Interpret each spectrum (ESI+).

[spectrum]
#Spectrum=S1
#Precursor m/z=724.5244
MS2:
724.5245 : 100% = C41H75NO7P+ (precursor),
361.2730 : 45% = C23H37O3+,
364.2603 : 25% = C18H39NO4P+,
583.5081 : 16% = C39H67O3+ (C2H8NO4P lost),
484.2821 : 4% = C25H43NO6P+,
266.2817 : 2%,
203.1775 : 2%,
279.2664 : 2%,
269.2285 : 2%,
706.5175 : 1%,
438.2939 : 1%,
360.1375 : 1%
Call: A weak lead: PE O-36:5, C41H74NO7P, [M+H]+. Confidence 0.59. Observed at 407 s.

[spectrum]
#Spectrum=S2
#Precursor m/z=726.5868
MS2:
708.5739 : 100% = C42H78NO7+ (H2O lost),
546.5221 : 52% = C36H68NO2+ (C6H12O6 lost),
262.2515 : 37% = C18H32N+,
726.5836 : 33% = C42H80NO8+ (precursor),
528.5116 : 16%,
564.5323 : 8% = C36H70NO3+ (C6H10O5 lost),
280.2618 : 5% = C18H34NO+,
250.2499 : 4%,
530.5258 : 3%,
516.5096 : 3%,
264.2657 : 2%
Call: Likely the lipid HexCer 36:2;O2 (C42H79NO8, [M+H]+). Confidence 0.72. Observed at 382 s.

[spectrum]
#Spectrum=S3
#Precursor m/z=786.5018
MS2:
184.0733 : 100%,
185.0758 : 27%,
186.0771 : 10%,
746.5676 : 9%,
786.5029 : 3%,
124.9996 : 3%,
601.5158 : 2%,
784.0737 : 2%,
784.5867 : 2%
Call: Ion formula probably C43H74NNaO8P+. Class: Glycerophospholipids. A better scan would help confirm this. Confidence 0.74. Observed at 380 s.

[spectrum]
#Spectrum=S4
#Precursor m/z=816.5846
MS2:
758.5657 : 100%,
184.0733 : 15% = C5H15NO4P+
Call: Likely the lipid PC O-40:8 (C48H82NO7P, [M+H]+). Confidence 0.73. Observed at 370 s.

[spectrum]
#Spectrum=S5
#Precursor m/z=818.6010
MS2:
760.5833 : 100%,
818.6077 : 43% = C48H85NO7P+ (precursor),
184.0736 : 18% = C5H15NO4P+,
633.5722 : 3%
Call: Likely the lipid PC O-40:7 (C48H84NO7P, [M+H]+). Confidence 0.82. Observed at 398 s.

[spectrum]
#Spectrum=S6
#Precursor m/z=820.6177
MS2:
762.5987 : 100%,
820.6221 : 63% = C48H87NO7P+ (precursor),
184.0737 : 22% = C5H15NO4P+,
679.5651 : 6%,
635.5876 : 3%
Call: Likely the lipid PC O-40:6 (C48H86NO7P, [M+H]+). Confidence 0.83. Observed at 429 s.

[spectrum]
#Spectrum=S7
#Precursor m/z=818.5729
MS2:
677.5485 : 100%,
184.0731 : 99% = C5H15NO4P+,
760.5816 : 13%,
633.5688 : 4%,
550.3262 : 3%
Call: Ion formula C47H81NO8P+; adduct and structure open. Class: Glycerophospholipids. Confidence 0.96. Observed at 421 s.

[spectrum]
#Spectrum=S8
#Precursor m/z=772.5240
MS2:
772.5279 : 100% = C45H75NO7P+ (precursor),
385.2743 : 52%,
388.2606 : 24% = C20H39NO4P+,
339.2897 : 20% = C21H39O3+,
631.5049 : 17%,
508.2817 : 4% = C27H43NO6P+,
336.2900 : 3% = C21H38NO2+,
754.5172 : 2% = C45H73NO6P+ (H2O lost),
587.5403 : 2% = C39H71O3+ (C6H4NO4P lost),
434.2669 : 2%,
290.2852 : 1%,
462.2972 : 1%
Call: Likely the lipid PE O-40:9 (C45H74NO7P, [M+H]+). Confidence 0.72. Observed at 377 s.

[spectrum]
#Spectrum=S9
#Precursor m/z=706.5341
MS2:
577.5156 : 100%,
706.5353 : 52% = C38H77NO8P+ (precursor),
184.0730 : 16% = C5H15NO4P+,
689.5090 : 4%
Call: A weak lead: PC 30:0, C38H76NO8P, [M+H]+. Confidence 0.68. Observed at 379 s.

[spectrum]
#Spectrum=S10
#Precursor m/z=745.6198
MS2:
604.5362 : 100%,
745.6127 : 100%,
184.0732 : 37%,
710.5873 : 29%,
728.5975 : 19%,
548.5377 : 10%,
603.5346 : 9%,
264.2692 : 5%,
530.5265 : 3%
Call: Precursor loses NH3 to 728.5975, H2O + NH3 to 710.5873. Candidate ion formulas, none certain: C42H86N2O6P+ (100% of fragment height). If C42H86N2O6P+: assigned ions: 728.5975 C42H83NO6P+, 710.5873 C42H81NO5P+, 548.5377 C36H70NO2+, 264.2692 C18H34N+, 184.0732 C5H15NO4P+. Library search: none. Observed at 412 s.

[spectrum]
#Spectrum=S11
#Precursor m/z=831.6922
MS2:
831.6932 : 100% = C47H96N2O7P+ (precursor),
184.0733 : 22% = C5H15NO4P+,
603.5362 : 13%,
744.5538 : 12%,
646.5885 : 6% = C38H81NO4P+ (C9H15NO3 lost),
813.6614 : 6%,
467.3623 : 4% = C23H52N2O5P+,
652.5262 : 2% = C35H75NO7P+ (C12H21N lost),
633.6352 : 2%,
651.5818 : 2%,
651.6194 : 2%,
669.6620 : 2% = C45H85N2O+ (C2H11O6P lost),
651.6464 : 1%,
484.3852 : 1%,
648.5715 : 1% = C37H79NO5P+ (C10H17NO2 lost),
796.6177 : 1%,
125.0016 : 1%,
774.6014 : 1%,
829.0746 : 1%,
668.6489 : 1%,
632.5570 : 1%,
829.0308 : 1%
Call: Ion formula probably C47H96N2O7P+. Confidence 0.63. Observed at 418 s.

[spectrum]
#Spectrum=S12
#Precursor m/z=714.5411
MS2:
339.2898 : 100% = C21H39O3+,
714.5401 : 96% = C40H77NO7P+ (precursor),
376.2617 : 48%,
325.2739 : 45% = C20H37O3+,
573.5226 : 44% = C38H69O3+ (C2H8NO4P lost),
390.2771 : 24%,
462.2964 : 8% = C23H45NO6P+,
696.5301 : 5% = C40H75NO6P+ (H2O lost),
278.2842 : 3%,
448.2823 : 3%,
291.2690 : 3%
Call: Ion formula probably C40H77NO7P+. Observed at 420 s.

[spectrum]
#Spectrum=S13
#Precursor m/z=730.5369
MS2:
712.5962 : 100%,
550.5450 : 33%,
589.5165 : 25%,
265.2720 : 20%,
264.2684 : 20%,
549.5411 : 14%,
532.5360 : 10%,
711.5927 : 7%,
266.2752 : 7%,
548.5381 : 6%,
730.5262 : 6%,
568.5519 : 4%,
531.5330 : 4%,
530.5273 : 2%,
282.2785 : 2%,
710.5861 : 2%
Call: Ion formula C40H77NO8P+; adduct and structure open. Observed at 407 s.

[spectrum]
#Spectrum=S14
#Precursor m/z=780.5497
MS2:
780.5476 : 100% = C42H80NNaO8P+ (precursor),
721.4733 : 16% = C39H71NaO8P+ (C3H9N lost),
597.4819 : 13%,
759.5657 : 4%,
575.4993 : 3%,
760.5754 : 3%,
184.0723 : 2%,
758.5664 : 2%,
146.9806 : 2%,
722.5571 : 1%,
639.5276 : 1%,
761.5755 : 1%,
778.0524 : 1%
Call: Likely the lipid PC 34:2 (C42H80NO8P, [M+Na]+). This ion alone may not settle the call. Confidence 0.87. Observed at 374 s.

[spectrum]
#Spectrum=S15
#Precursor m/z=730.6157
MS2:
568.5661 : 100% = C36H74NO3+ (C6H10O5 lost),
550.5555 : 76% = C36H72NO2+ (C6H12O6 lost),
730.6165 : 42% = C42H84NO8+ (precursor),
284.2961 : 12% = C18H38NO+,
561.5235 : 4%,
532.5445 : 4%,
266.2850 : 3%,
302.3069 : 3%
Call: Likely the lipid HexCer 36:0;O2 (C42H83NO8, [M+H]+). Confidence 0.81. Observed at 424 s.

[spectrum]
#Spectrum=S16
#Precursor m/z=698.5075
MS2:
698.5108 : 100% = C39H73NO7P+ (precursor),
311.2588 : 72% = C19H35O3+,
388.2613 : 35% = C20H39NO4P+,
557.4906 : 28% = C37H65O3+ (C2H8NO4P lost),
309.2430 : 8% = C19H33O3+,
390.2770 : 4% = C20H41NO4P+,
434.2685 : 4% = C21H41NO6P+,
290.2835 : 2%,
680.4968 : 2%,
337.2751 : 2%,
237.2203 : 2%
Call: A weak lead: PE O-34:4, C39H72NO7P, [M+H]+. Confidence 0.51. Observed at 376 s.

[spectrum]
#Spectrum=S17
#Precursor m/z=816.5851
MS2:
816.5740 : 100%,
675.5345 : 57%,
631.5646 : 48% = C41H75O4+ (C7H8NO3P lost),
184.0741 : 10% = C5H15NO4P+,
756.5434 : 4%
Call: Ion C48H83NO7P+, likely [M+H]+ of C48H82NO7P; structure open. Class: Glycerophospholipids. A better scan would help confirm this. Confidence 0.86. Observed at 393 s.

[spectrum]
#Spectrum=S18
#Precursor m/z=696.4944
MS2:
696.4963 : 100% = C39H71NO7P+ (precursor),
307.2276 : 53% = C19H31O3+,
390.2787 : 22% = C20H41NO4P+,
555.4766 : 14% = C37H63O3+ (C2H8NO4P lost),
361.2780 : 4%,
292.3007 : 3% = C20H38N+,
430.2298 : 3%,
305.2862 : 2% = C21H37O+,
215.1747 : 1%,
135.0827 : 1%,
336.2214 : 1%
Call: A weak lead: PE O-34:5, C39H70NO7P, [M+H]+. Confidence 0.59. Observed at 368 s.

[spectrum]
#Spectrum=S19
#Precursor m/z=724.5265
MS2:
337.2738 : 100% = C21H37O3+,
724.5243 : 99% = C41H75NO7P+ (precursor),
388.2610 : 55%,
583.5074 : 42% = C39H67O3+ (C2H8NO4P lost),
460.2821 : 8% = C23H43NO6P+,
339.2881 : 6% = C21H39O3+,
706.5165 : 4%,
462.2976 : 3%,
290.2834 : 2%,
386.2437 : 2%
Call: A weak lead: PE O-36:5, C41H74NO7P, [M+H]+. Confidence 0.62. Observed at 384 s.

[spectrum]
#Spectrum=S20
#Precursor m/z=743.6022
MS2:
602.5084 : 100%,
708.5689 : 59% = C42H79NO5P+ (H2O + NH3 lost),
184.0724 : 44% = C5H15NO4P+,
726.5836 : 36% = C42H81NO6P+ (NH3 lost),
600.5040 : 22%,
546.5232 : 22% = C36H68NO2+ (C6H16NO4P lost),
601.5074 : 21%,
262.2524 : 13% = C18H32N+,
528.5112 : 6%,
314.2762 : 6%,
315.2804 : 5%,
564.5292 : 4%,
313.2700 : 4%,
316.2811 : 3%,
740.5449 : 2%
Call: Likely the lipid SM 37:2;O2 (C42H83N2O6P, [M+H]+). A better scan would help confirm this. Confidence 0.88. Observed at 384 s.

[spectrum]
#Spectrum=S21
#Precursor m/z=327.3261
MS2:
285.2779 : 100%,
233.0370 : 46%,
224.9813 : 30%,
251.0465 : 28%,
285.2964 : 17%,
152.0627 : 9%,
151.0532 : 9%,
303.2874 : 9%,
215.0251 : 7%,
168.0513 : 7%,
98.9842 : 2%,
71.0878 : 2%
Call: Ion formula C21H43O2+; adduct and structure open. A better scan would help confirm this. Observed at 394 s.

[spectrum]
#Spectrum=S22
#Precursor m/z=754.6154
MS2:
736.6055 : 100% = C44H82NO7+ (H2O lost),
574.5526 : 48% = C38H72NO2+ (C6H12O6 lost),
754.6142 : 34% = C44H84NO8+ (precursor),
262.2528 : 32% = C18H32N+,
556.5413 : 16%,
592.5638 : 7% = C38H74NO3+ (C6H10O5 lost),
280.2627 : 4% = C18H34NO+,
250.2524 : 2%,
558.5557 : 2%,
544.5419 : 2%
Call: A weak lead: HexCer 38:2;O2, C44H83NO8, [M+H]+. Confidence 0.65. Observed at 420 s.

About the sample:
Species: Mus musculus
Sample: method: positive ion mode; health: diabetic; material: Sciatic Nerve; genotype: db/db diabetic
Study: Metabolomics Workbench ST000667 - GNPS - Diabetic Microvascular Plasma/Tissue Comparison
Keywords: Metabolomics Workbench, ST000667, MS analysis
